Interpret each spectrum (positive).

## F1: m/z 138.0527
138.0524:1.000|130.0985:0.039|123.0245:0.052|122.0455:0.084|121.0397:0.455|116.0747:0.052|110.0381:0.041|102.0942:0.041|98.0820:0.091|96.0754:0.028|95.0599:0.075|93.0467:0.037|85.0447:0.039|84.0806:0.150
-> Formula: undetermined. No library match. tR 0.3 min.

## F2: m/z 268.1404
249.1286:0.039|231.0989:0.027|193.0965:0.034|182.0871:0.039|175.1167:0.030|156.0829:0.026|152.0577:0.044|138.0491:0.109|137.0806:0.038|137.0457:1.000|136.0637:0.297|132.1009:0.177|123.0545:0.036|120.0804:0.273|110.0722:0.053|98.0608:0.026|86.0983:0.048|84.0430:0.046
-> Likely formula C11H17N5O3 ([M+H]+, ion C11H18N5O3+). tR 0.5 min.
Peaks: 120.0804: C8H10N+ | 136.0637: C7H8N2O+• | 137.0457: C5H5N4O+

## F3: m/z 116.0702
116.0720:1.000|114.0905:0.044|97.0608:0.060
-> Best ion formula, uncertain: C5H10NO2+. Possibly formed in the source. tR 0.6 min.

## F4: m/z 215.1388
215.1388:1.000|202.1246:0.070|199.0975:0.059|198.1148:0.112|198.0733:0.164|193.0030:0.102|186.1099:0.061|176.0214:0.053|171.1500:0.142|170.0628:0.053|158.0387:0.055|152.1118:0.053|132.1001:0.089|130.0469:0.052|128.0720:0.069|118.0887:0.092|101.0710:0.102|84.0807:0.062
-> Likely formula C10H18N2O3 ([M+H]+, ion C10H19N2O3+). tR 0.5 min.

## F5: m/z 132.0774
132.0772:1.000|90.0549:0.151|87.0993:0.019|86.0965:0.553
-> Ion formula C4H10N3O2+; adduct and structure open. tR 0.3 min.

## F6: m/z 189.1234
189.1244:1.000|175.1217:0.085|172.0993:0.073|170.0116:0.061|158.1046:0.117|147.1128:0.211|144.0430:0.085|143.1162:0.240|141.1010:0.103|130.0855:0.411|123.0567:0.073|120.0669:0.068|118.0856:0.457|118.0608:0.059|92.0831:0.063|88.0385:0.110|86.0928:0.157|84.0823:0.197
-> Likely formula C8H16N2O3 ([M+H]+, ion C8H17N2O3+). tR 0.4 min.

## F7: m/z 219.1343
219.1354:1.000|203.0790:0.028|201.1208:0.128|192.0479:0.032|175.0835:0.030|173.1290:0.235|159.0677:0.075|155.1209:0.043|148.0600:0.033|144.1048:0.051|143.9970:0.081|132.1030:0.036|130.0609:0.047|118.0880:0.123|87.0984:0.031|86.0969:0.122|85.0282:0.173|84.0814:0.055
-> Losses from the precursor: CH2O2 to 173.1290. Low-mass fragments fit 86.0969 C5H12N+, 85.0282 C4H5O2+, 84.0814 C5H10N+. Formula: undetermined. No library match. tR 0.4 min.

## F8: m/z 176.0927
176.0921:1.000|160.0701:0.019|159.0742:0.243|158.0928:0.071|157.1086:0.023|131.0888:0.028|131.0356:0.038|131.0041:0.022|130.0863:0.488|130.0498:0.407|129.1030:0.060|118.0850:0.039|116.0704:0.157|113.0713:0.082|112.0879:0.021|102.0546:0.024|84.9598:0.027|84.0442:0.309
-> Tentatively Poly(gamma-ethyl L-glutamate), CCOC(=O)CCC(N)C(=O)O (C7H13NO4, [M+H]+). tR 0.4 min.
Peaks: 84.0442: C4H6NO+ (loss of C3H8O3) | 102.0546: C4H8NO2+ (loss of C3H6O2) | 116.0704: C5H10NO2+ (loss of C2H4O2) | 130.0498: C5H8NO3+ (loss of C2H6O) | 130.0863: C6H12NO2+ (loss of CH2O2) | 176.0921: C7H14NO4+ (precursor)
Chance of each structure for C7H13NO4 [M+H]+: Poly(gamma-ethyl L-glutamate), CCOC(=O)CCC(N)C(=O)O, p=58% | 2-(ethylamino)pentanedioic acid, CCNC(CCC(=O)O)C(=O)O, p=4% | 4-amino-5-ethoxy-5-oxopentanoic acid, CCOC(=O)C(N)CCC(=O)O, p=3% | not listed, p=35%

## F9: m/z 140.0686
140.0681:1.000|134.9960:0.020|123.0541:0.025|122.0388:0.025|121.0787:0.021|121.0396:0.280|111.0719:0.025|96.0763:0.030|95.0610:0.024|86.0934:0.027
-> Best ion formula, uncertain: C5H11NNaO2+. This ion alone may not settle the call. tR 0.4 min.

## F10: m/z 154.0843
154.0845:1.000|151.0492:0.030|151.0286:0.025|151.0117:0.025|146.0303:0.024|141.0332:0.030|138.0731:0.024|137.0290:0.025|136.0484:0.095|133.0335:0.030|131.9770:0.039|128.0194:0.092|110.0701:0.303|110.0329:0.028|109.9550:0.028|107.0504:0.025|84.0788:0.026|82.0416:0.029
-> Likely formula C6H13NO2 ([M+Na]+, ion C6H13NNaO2+). This scan alone may not settle the call. tR 0.4 min.
Chance of each structure for C6H13NO2 [M+Na]+: Leucine, CC(C)CC(N)C(=O)O, p=22% | Isoleucine, CCC(C)C(N)C(=O)O, p=5% | not listed, p=73%

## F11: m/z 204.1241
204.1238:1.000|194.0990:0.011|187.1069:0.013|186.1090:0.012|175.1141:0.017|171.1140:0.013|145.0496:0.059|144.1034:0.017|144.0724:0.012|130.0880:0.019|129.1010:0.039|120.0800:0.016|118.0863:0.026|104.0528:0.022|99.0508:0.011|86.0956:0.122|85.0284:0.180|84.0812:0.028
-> Ion formula C9H18NO4+; adduct and structure open. This scan alone may not settle the call. tR 0.4 min.
Peaks: 84.0812: C5H10N+ | 85.0284: C4H5O2+ | 86.0956: C5H12N+ | 118.0863: C5H12NO2+ (loss of C4H6O2) | 120.0800: C8H10N+ (loss of CH8O4) | 145.0496: C6H9O4+ (loss of C3H9N) | 204.1238: C9H18NO4+ (precursor)

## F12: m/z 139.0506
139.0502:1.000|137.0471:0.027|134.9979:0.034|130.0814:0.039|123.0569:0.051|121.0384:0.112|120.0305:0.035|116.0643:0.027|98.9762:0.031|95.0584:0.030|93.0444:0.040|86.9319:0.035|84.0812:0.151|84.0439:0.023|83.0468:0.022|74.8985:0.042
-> Likely formula C6H6N2O2 ([M+H]+, ion C6H7N2O2+). tR 0.5 min.

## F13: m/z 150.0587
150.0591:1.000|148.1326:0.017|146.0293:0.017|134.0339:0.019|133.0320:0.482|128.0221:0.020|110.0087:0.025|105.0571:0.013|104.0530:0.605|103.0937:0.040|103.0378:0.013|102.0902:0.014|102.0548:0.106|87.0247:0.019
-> Likely Methionine, CSCCC(N)C(=O)O (C5H11NO2S, [M+H]+). This scan alone may not settle the call. tR 0.4 min.
Peaks: 102.0548: C4H8NO2+ (loss of CH4S) | 104.0530: C4H10NS+ (loss of CH2O2) | 133.0320: C5H9O2S+ (loss of NH3) | 150.0591: C5H12NO2S+ (precursor)
Chance of each structure for C5H11NO2S [M+H]+: Methionine, CSCCC(N)C(=O)O, p=85% | not listed, p=15%

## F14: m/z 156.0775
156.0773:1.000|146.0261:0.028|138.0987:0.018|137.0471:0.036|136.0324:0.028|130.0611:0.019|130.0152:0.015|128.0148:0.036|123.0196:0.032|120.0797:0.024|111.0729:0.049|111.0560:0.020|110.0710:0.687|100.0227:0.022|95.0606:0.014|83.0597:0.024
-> Likely histidine, NC(Cc1c[nH]cn1)C(=O)O (C6H9N3O2, [M+H]+). This scan alone may not settle the call. tR 0.3 min.
Peaks: 110.0710: C5H8N3+ histidine immonium | 156.0773: C6H10N3O2+ (precursor)
Chance of each structure for C6H9N3O2 [M+H]+: histidine, NC(Cc1c[nH]cn1)C(=O)O, p=75% | not listed, p=25%

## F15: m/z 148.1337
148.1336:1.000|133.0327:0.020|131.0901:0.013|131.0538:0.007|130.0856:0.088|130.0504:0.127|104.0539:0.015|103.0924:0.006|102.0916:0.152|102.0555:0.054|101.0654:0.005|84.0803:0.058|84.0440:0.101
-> Best ion formula, uncertain: C7H18NO2+. This scan alone may not settle the call. tR 0.3 min.

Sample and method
Organism: Mus musculus
Mass spectrometer: maXis
Sample metadata: health: NASH, obesity, HCC, ABX; treatment: high-fat diet; method: reverse phase C18, ESI positive, maXis Impact HD; time: 11 months; material: feces; strain: C57Bl/6; antibiotics: ampicillin, vancomycin, neomycin, metronidazole; extract: ethanol-water (9:1)
Project: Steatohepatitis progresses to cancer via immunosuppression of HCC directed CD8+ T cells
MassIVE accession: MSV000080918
